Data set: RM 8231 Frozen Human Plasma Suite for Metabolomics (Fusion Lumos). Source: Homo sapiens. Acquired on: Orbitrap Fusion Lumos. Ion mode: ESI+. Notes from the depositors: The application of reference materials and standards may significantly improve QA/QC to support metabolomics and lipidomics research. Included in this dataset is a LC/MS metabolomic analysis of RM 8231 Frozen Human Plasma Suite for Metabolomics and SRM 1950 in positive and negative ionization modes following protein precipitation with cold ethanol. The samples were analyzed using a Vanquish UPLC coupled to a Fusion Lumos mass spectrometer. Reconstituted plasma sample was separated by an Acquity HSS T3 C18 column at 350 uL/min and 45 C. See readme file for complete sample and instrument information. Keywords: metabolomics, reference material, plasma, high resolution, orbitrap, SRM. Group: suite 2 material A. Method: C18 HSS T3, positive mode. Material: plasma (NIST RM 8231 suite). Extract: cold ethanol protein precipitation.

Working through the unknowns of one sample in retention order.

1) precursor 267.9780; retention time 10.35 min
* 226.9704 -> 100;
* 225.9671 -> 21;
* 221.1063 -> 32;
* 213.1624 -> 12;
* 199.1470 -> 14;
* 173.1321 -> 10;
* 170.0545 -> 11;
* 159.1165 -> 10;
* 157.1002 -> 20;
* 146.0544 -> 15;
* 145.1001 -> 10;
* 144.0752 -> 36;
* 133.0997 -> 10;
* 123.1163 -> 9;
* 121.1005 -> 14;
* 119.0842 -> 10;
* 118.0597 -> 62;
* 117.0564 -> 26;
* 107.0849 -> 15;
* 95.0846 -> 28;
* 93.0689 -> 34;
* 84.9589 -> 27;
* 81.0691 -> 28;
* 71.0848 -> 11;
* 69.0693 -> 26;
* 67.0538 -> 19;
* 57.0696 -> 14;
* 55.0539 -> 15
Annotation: Precursor loses C2H2O to 225.9671. Small ions: 67.0538 C5H7+, 57.0696 C4H9+, 55.0539 C4H7+.

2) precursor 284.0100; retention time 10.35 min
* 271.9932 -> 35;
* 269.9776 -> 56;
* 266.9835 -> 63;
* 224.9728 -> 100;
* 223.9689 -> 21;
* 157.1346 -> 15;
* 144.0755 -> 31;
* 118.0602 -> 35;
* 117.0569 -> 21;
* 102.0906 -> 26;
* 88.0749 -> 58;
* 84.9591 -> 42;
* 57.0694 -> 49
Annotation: Precursor loses NH3 to 266.9835. Composition C11H12BrN2O2+; not identified further. The selected precursor is its M+1 isotope peak.

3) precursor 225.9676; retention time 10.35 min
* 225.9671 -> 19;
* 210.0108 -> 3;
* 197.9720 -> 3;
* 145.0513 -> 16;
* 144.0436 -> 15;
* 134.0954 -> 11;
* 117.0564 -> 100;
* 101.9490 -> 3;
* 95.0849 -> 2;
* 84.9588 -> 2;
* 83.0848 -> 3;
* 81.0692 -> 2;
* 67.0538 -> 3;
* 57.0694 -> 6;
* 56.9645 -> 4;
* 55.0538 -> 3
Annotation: Ion formula probably C9H7BrNO+. The selected precursor is its M+2 isotope peak.

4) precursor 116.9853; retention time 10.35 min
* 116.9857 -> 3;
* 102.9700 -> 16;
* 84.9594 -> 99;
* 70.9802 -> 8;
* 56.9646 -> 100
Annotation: Likely inorganic or metal-containing ion.

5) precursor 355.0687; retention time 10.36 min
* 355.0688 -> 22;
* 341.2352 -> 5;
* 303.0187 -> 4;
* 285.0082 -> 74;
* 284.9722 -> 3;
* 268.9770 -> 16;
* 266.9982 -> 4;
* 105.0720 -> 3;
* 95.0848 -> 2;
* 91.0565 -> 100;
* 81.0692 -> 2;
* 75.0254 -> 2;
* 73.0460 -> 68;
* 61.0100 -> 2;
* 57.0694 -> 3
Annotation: Likely siloxane background ion.

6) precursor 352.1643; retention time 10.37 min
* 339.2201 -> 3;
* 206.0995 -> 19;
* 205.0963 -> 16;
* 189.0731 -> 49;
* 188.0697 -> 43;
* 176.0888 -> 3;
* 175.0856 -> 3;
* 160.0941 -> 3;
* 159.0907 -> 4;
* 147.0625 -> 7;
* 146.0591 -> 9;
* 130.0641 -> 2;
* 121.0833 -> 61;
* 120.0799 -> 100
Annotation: Fragments: 205.0963 C11H13N2O2+, 188.0697 C11H10NO2+, 146.0591 C9H8NO+, 120.0799 C8H10N+. Likely H-phe-trp-oh, NC(Cc1ccccc1)C(=O)NC(Cc1c[nH]c2ccccc12)C(=O)O or a close isomer (C20H21N3O3, [M+H]+). Class: Carboxylic acids and derivatives.
Candidates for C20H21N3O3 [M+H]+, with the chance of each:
  H-phe-trp-oh, NC(Cc1ccccc1)C(=O)NC(Cc1c[nH]c2ccccc12)C(=O)O: 0.86
  other: 0.14

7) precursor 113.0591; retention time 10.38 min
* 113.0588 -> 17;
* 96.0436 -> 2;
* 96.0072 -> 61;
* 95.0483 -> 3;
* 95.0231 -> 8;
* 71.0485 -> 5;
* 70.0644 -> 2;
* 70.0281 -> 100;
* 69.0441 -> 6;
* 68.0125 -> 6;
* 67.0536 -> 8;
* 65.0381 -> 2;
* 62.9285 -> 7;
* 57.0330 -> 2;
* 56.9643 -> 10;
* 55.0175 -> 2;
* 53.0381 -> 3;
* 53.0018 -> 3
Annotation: Main product ions: 71.0485 C4H7O+, 67.0536 C5H7+. Likely formula C6H8O2 ([M+H]+, ion C6H9O2+). Much of the strong signal is not assigned to this ion.

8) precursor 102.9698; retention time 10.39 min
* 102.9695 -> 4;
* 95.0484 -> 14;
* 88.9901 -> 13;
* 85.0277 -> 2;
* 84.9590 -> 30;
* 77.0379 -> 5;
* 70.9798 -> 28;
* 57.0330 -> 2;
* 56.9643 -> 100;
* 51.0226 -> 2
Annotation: Reads as calcium adduct ion (CaCH3O3+).
